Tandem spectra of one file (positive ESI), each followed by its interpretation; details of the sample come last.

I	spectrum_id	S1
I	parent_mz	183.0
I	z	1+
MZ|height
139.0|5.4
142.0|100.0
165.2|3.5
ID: Likely inorganic or metal-containing ion. This scan alone may not settle the call. Retention 505 s. Energy setting: 35.

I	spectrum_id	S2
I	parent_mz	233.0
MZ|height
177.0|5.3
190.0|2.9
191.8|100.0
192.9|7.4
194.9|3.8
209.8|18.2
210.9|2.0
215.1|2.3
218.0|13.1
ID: Likely inorganic or metal-containing ion. Retention 506 s. Energy setting: 35.

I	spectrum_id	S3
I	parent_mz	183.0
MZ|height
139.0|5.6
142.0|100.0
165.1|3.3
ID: Likely inorganic or metal-containing ion. This scan alone may not settle the call. Retention 507 s. Energy setting: 35.

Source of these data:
Listed for the study as a whole: Physcomitrium patens, blank sample
Mass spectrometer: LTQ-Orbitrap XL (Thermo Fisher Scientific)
Sample: treatment: control; organism: Physcomitrium patens; strain: Gransden; tissue: gametophore
Project: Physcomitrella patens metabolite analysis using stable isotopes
